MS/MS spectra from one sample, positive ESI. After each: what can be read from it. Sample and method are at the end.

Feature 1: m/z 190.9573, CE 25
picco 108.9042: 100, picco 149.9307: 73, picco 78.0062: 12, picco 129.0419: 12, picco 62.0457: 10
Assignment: Likely inorganic or metal-containing ion. Confidence 0.65. Elutes at 34.4 min.

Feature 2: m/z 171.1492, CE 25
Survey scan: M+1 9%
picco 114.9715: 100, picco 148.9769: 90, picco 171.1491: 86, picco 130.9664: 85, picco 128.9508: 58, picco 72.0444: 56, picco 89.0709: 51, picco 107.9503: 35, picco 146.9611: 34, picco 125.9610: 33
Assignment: Tentative composition C9H19N2O+. Much of the strong signal is not assigned to this ion. Elutes at 39.4 min.

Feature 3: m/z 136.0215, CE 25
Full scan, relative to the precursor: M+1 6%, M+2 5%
picco 136.0215: 100 <C7H6NS+ precursor>, picco 109.0106: 2 <C6H5S+ (loss of HCN)>, picco 63.0349: 1
Assignment: Ion formula C7H6NS+; adduct and structure open. A better scan would help confirm this. Confidence 0.94. Elutes at 32.3 min.

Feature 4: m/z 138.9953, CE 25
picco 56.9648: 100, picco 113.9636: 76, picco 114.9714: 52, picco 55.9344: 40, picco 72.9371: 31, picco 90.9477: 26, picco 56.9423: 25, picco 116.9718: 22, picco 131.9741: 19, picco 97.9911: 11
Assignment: Likely inorganic or metal-containing ion. Confidence 0.80. The spectrum may be mixed. Elutes at 35.8 min.

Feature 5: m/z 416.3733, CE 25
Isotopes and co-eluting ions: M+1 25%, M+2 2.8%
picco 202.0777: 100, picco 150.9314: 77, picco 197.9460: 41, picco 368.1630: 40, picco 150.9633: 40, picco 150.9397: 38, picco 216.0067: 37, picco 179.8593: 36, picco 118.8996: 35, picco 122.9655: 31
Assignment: Tentative composition C24H50NO4+. Much of the strong signal is not assigned to this ion. Elutes at 32.1 min.

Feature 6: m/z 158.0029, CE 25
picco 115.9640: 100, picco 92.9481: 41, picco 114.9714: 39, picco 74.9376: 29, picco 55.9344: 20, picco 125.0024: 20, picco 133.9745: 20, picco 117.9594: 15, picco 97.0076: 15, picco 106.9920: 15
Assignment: Likely inorganic or metal-containing ion. Confidence 0.80. The spectrum may be mixed. Elutes at 36.5 min.

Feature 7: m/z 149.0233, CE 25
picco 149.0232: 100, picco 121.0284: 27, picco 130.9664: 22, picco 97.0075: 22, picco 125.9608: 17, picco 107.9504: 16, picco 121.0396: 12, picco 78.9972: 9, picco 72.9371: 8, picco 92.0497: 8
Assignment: Tentative composition C8H5O3+. The spectrum may be mixed. Elutes at 39.2 min.

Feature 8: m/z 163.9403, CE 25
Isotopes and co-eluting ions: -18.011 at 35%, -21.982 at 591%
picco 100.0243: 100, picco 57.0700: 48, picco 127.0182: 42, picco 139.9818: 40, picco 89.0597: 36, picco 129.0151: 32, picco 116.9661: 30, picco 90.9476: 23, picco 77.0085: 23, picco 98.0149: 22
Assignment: Unknown. Elutes at 36.3 min.

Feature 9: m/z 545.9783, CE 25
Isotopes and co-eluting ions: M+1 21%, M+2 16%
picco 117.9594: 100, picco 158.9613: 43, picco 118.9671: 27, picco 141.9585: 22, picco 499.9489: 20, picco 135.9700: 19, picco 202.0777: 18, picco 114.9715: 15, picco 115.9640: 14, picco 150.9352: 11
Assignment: Likely inorganic or metal-containing ion. Confidence 0.80. Elutes at 35.3 min.

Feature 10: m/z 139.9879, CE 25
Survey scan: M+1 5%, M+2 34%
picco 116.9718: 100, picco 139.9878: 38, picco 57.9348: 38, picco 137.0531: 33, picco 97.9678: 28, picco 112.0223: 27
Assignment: Likely inorganic or metal-containing ion. Confidence 0.65. Elutes at 32.7 min.

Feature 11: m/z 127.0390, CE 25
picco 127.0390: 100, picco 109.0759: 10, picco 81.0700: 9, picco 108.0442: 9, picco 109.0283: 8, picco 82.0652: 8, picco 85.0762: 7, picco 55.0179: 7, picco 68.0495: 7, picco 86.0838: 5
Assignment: Tentative composition C6H7O3+. This spectrum alone may not be enough to confirm it. The spectrum may be mixed. Elutes at 37.4 min.

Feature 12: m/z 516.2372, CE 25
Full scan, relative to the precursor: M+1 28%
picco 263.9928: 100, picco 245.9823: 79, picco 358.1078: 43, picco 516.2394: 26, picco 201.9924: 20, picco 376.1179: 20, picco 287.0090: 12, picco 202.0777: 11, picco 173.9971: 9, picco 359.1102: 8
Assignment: Ranked ion formulas (unconfirmed): C23H38N3O8S+ 0.18. Elutes at 36.1 min.

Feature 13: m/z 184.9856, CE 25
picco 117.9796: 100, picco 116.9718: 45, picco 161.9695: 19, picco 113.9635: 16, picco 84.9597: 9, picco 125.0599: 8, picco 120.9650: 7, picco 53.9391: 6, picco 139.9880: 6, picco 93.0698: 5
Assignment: Likely inorganic or metal-containing ion. Confidence 0.80. The spectrum may be mixed. Elutes at 38.3 min.

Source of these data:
Species: Homo sapiens
Mass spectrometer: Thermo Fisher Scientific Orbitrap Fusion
Extract: methanol
Clinical group: maternal vitamin D deficient (25-D <20 ng/mL)
Material: infant stool
Sample: vitamin d status: Low; chromatography: Reversed phase; Phenomenex Luna C18 (100 mm x 1 mm, 3-micron, 100 angstrom Pore)
Title: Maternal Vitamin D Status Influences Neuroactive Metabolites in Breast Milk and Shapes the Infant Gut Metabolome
